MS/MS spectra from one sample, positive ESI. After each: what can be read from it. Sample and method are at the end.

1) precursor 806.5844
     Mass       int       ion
  109.102         3
  129.057         3
  133.087         5
  145.048         4
  146.980         6
  169.194         3
  175.146         7
  184.071       100
  185.077         6
  186.075         6
  203.178         4
  229.197         3
  276.094         3
  285.222         4
  321.274         3
  332.306         3
  337.273        10 C21H37O3+
  341.291         5
  361.273        32 C23H37O3+
  362.280         5 C19H41NO3P+
  362.325         4
  362.424         4
  363.290         5
  387.283         4
  389.301         5 C25H41O3+
  447.338         6
  450.333         3
  457.779         3
  523.592         3
  550.523         5
  605.553         7
  606.548         3
  747.595         3
  749.549         3
  765.589         3
  806.573         4
Annotation: Ion formula probably C43H85NO10P+. Likely class: Glycerophospholipids. tR 7.7 min.

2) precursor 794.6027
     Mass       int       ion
  104.111         2
  126.058         2
  146.980         3
  164.011         4
  179.959         2
  184.072       100
  185.073         9
  186.075         5
  187.074         3
  242.043         2
  265.248         4
  266.251         3
  267.266         3
  268.267         4
  339.241         2
  339.285         4
  340.289         4
  341.302         5 C21H41O3+
  352.279         3
  354.305         3
  421.265         4
  508.534         2
  510.547         2
  604.206         2
  605.549        36 C39H73O4+
  606.551        39
  607.555        17
  608.562         3
  609.560         2
  735.526        11 C43H76O7P+ (loss of C3H9N)
  736.532         5
  737.543         2
  790.628         5
  791.638         3
  792.580         4
  794.603        10 precursor
Annotation: Likely formula C46H84NO7P ([M+H]+, ion C46H85NO7P+). Likely class: Glycerophospholipids. A better scan would help confirm this. tR 7.8 min.

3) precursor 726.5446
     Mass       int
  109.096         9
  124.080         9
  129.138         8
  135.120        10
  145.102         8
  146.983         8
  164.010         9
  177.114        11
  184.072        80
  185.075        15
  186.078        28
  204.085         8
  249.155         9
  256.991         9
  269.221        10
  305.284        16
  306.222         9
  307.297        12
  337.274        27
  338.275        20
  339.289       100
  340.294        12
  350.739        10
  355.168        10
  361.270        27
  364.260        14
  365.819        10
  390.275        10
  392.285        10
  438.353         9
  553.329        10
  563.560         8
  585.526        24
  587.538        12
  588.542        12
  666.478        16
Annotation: Precursor loses C2H8NO4P to 585.526. Low-mass fragments fit 129.138 C7H17N2+. No formula scored well. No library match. tR 7.9 min.

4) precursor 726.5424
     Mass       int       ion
   98.988        12
  113.132        12  C8H17+
  121.100        18  C9H13+
  127.149        11
  146.107        12
  146.985        14
  149.136        15
  161.134        12
  178.118        11
  184.072       100
  185.076        13
  186.075        33 C8H12NO4+
  203.187        12
  247.238        15
  265.255        18
  266.254        12
  279.264        12
  294.314        11 C20H40N+
  313.277        12 C22H35N+•
  337.272        70 C21H37O3+
  338.275        13
  339.286        65 C21H39O3+
  340.284        11 C20H38NO3+
  342.304        11
  361.273        14 C23H37O3+
  365.120        13
  392.292        29
  395.246        16
  406.290        11
  406.803        13
  585.529        16
  586.529        12 C35H73NO3P+
  587.535        14 C39H71O3+
  637.303        12
  669.424        11
  724.411        16
Annotation: Ion formula probably C41H77NO7P+. A better scan would help confirm this. tR 8.0 min.

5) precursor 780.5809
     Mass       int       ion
  138.061         3
  148.014         3
  164.009         6
  184.072       100
  185.075         8
  203.180         7 C15H23+
  264.267         4 C18H34N+
  269.224         4
  310.253         3
  337.273        12 C21H37O3+
  339.287         5 C21H39O3+
  356.218         3
  358.307         4 C24H40NO+
  361.272        21 C23H37O3+
  361.351         3
  362.278         7 C19H41NO3P+
  363.292         5
  389.305        23 C25H41O3+
  390.310         4
  392.293         8
  393.301         4
  409.414         3
  420.321         8 C22H47NO4P+
  423.310         3
  444.322         3
  446.338         4 C24H49NO4P+
  577.549         3
  597.481         4 C32H70O7P+
  601.517         3
  630.003         3
  639.576         5
  640.567         3
  641.586         7 C43H77O3+
  642.588         5
  721.471         5
  722.480         6
Annotation: Ion formula probably C45H83NO7P+. tR 8.1 min.

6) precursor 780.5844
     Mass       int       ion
   99.063         3
  141.166         2
  146.981         5
  149.130         3
  184.048         4
  184.072       100
  184.118         2
  185.075         2
  186.078         4
  208.000         3
  305.288         3
  307.293         2
  337.277        15 C24H35N+•
  338.279         3
  339.286         4 C21H39O3+
  361.272        19 C23H37O3+
  362.273         4
  363.290         4 C23H39O3+
  387.291         4
  389.300        27
  390.307         9
  392.288         5 C20H43NO4P+
  393.295         3
  420.321         4 C22H47NO4P+
  487.305         2
  510.557         4 C34H72NO+
  597.490         4
  637.563         3
  639.570         5 C43H75O3+
  641.587         3
  643.582         3
  721.474         4
  722.491         5
  723.513         4
  776.632         3
  778.552         3
Annotation: Ion formula probably C45H83NO7P+. tR 8.2 min.

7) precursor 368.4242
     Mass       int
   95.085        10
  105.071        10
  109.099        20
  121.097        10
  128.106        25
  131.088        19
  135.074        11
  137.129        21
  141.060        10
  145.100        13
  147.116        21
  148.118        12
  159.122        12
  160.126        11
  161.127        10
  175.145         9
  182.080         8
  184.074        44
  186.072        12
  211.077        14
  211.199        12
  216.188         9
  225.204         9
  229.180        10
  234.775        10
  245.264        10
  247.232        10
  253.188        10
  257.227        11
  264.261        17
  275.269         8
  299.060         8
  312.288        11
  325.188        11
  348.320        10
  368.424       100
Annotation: Low-mass fragments fit 147.116 C11H15+, 145.100 C11H13+, 95.085 C7H11+. No formula scored well. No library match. tR 8.8 min.

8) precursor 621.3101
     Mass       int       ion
  104.108         8
  130.077         9
  148.079         8
  192.148         9
  193.040        24
  215.142        13 C15H19O+
  218.165         9
  223.051        55 C11H12O3P+
  224.057         9
  231.167        12
  241.196         8 C18H25+
  244.178        15
  264.265        20
  271.202        66
  272.209        23
  279.111        40
  280.119        11 C15H21O3P+•
  280.253         9
  286.303        12
  297.120        22
  321.037         8
  335.175        10
  337.264         8
  415.976        10
  453.119        31 C21H27O7P2+
  454.120        13
  508.539         9
  509.185       100 C25H35O7P2+
  510.184        29
  511.187        11
  540.013         8
  559.395        12
  565.253        31
  566.256        17 C29H44O7P2+•
  619.415        13
  621.313        19 precursor
Annotation: Likely formula C33H50O7P2 ([M+H]+, ion C33H51O7P2+). A better scan would help confirm this. tR 9.4 min.
Ranked candidates for C33H50O7P2 [M+H]+: CC(C)(C)c1ccc(OP2OCC3(CO2)COP(=O)(Oc2ccc(C(C)(C)C)cc2C(C)(C)C)OC3)c(C(C)(C)C)c1, p=0.40; not listed, p=0.60

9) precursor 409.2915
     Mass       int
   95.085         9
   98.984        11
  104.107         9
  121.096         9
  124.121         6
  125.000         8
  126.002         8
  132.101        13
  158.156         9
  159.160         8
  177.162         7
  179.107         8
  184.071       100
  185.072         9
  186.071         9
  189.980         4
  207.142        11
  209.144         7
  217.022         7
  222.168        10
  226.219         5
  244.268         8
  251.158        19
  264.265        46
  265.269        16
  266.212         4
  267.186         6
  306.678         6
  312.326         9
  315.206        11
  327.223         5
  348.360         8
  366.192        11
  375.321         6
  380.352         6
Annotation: Low-mass fragments fit 159.160 C7H19N4+, 121.096 C4H13N2O2+, 104.107 C5H14NO+, 95.085 C7H11+. No formula scored well. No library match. tR 9.4 min.

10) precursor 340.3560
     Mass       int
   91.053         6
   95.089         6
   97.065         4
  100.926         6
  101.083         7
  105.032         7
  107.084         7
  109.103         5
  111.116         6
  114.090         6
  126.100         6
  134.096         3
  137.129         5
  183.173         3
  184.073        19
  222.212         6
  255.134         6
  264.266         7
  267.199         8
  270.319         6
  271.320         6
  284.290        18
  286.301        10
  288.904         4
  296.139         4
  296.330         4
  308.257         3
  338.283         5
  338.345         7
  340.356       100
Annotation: Low-mass fragments fit 134.096 C9H12N+, 111.116 C8H15+, 97.065 C6H9O+. No formula scored well. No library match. tR 9.6 min.

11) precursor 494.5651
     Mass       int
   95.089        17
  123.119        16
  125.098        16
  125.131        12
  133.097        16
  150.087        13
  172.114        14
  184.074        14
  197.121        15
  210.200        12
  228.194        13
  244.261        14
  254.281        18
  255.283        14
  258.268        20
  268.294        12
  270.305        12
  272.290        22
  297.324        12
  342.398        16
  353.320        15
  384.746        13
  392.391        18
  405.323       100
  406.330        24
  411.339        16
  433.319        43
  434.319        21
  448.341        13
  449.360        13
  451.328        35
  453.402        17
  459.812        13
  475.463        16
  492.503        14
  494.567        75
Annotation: Ion formula probably C34H72N+. A better scan would help confirm this. Much of the strong signal is not assigned to this ion. tR 9.7 min.

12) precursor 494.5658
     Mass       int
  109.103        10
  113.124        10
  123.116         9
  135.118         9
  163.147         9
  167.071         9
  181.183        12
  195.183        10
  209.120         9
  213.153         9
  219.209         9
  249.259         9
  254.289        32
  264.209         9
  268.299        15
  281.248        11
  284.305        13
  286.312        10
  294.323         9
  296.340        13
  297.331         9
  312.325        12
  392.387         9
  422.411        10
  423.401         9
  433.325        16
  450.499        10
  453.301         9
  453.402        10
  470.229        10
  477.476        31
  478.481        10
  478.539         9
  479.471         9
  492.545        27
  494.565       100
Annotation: Low-mass fragments fit 163.147 C12H19+, 123.116 C9H15+. No formula scored well. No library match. tR 9.8 min.

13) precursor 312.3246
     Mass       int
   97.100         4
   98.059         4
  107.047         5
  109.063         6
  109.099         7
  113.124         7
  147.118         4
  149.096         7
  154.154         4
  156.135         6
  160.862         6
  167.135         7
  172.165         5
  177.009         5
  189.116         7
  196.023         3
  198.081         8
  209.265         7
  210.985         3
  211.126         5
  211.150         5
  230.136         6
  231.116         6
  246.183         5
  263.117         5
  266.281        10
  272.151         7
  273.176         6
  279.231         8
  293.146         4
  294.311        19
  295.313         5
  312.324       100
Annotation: Ion formula probably C20H42NO+. tR 9.9 min.

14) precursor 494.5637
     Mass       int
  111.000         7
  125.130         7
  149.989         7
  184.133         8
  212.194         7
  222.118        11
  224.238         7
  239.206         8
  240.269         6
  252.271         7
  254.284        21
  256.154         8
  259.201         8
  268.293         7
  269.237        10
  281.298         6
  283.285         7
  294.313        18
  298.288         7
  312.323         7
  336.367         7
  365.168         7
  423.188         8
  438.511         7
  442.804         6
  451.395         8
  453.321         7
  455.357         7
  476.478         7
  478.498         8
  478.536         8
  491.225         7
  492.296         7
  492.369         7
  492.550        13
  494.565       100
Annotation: Ion formula probably C34H72N+. tR 10.0 min.

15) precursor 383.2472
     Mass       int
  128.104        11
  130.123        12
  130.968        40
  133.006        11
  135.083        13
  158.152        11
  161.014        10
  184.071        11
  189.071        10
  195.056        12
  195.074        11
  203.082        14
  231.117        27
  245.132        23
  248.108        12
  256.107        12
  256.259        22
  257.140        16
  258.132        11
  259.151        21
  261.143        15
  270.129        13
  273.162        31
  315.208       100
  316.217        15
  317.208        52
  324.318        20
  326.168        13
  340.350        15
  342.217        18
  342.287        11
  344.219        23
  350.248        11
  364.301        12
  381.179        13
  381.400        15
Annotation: Ion formula probably C27H31N2+. A better scan would help confirm this. Much of the strong signal is not assigned to this ion. tR 10.0 min.

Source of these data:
Organism or sample type: Homo sapiens
Acquired on: maXis
Treatment: culture in medium at set pH
Dose: pH 6.5
Clinical group: cystic fibrosis
Material: cystic fibrosis sputum
Data set: WinCF pH Experiment Dec 2015
